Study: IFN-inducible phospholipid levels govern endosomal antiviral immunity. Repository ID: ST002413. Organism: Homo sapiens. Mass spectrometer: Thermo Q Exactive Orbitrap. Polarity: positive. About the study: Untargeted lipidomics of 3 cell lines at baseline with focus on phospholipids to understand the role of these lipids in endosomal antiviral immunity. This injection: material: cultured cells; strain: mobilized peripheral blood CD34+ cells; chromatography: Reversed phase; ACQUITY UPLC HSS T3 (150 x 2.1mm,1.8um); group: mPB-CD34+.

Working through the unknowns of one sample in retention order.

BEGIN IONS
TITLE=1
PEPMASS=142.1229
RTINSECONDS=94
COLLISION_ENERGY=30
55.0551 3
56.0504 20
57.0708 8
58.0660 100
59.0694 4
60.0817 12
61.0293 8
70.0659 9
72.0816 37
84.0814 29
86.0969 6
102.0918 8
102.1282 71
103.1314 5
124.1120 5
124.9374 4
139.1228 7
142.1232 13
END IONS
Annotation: C8H16NO+; most likely C8H15NO as [M+H]+. No structure assigned. Estimated probability 0.80. The spectrum may be mixed.
Fragment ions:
142.1232 precursor
124.1120 C8H14N+ (H2O lost)
102.0918 C5H12NO+ (C3H4 lost)
86.0969 C5H12N+ (C3H4O lost)
84.0814 C5H10N+ (C3H6O lost)
72.0816 C4H10N+ (C4H6O lost)
70.0659 C4H8N+ (C4H8O lost)
60.0817 C3H10N+ (C5H6O lost)
58.0660 C3H8N+ (C5H8O lost)
57.0708 C4H9+ (C4H7NO lost)
56.0504 C3H6N+ (C5H10O lost)

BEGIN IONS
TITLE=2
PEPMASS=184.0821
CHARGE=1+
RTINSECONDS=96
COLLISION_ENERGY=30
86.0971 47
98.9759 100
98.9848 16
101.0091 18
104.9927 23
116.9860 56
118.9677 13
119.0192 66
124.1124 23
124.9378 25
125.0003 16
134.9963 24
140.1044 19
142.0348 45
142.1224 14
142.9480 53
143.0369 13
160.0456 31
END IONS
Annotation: Losses from the precursor: C3H6 to 142.0348. No formula scored well. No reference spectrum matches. The spectrum may be mixed.

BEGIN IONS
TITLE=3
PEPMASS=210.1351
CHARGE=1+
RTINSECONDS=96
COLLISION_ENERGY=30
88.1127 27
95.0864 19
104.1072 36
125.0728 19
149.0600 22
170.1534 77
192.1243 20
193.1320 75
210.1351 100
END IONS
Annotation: Best ion formula, uncertain: C9H16N5O+. Estimated probability 0.81.
Fragment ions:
210.1351 precursor
193.1320 C9H15N5+•
192.1243 C9H14N5+ (H2O lost)
104.1072 C5H14NO+
88.1127 C5H14N+

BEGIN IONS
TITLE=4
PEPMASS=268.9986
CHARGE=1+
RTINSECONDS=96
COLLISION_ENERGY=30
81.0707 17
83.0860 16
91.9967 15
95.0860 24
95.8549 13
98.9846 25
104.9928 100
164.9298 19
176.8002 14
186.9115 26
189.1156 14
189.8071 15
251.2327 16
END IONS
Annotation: Probably not a sample metabolite as such: salt cluster ion, C6H9O6Na4+. A better scan would help confirm this. Estimated probability 0.95. The spectrum may be mixed.

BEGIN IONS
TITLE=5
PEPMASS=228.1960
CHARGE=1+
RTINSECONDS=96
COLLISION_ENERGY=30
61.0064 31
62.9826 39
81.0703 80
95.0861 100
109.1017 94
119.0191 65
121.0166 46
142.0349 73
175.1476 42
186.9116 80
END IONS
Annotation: Best ion formula, uncertain: C13H26NO2+.

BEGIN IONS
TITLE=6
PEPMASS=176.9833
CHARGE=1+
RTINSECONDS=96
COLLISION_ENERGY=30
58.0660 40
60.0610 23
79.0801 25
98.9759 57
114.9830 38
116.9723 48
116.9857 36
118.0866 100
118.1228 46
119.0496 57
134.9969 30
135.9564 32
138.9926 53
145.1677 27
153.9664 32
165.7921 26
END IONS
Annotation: No formula scored well. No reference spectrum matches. The spectrum may be mixed.

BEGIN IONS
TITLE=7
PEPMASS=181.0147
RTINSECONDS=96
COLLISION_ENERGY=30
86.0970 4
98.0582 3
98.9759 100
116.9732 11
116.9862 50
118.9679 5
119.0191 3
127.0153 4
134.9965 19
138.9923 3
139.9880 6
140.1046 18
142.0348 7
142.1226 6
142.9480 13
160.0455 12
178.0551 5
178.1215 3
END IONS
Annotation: Probably not a sample metabolite as such: calcium adduct ion, CaC5H10O3Na+. Estimated probability 0.65. The spectrum may be mixed.

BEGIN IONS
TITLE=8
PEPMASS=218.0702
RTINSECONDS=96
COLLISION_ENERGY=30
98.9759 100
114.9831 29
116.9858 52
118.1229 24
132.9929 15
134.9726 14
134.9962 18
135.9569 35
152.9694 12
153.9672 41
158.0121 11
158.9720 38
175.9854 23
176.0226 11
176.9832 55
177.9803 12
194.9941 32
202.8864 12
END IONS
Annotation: No formula scored well. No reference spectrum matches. The spectrum may be mixed.
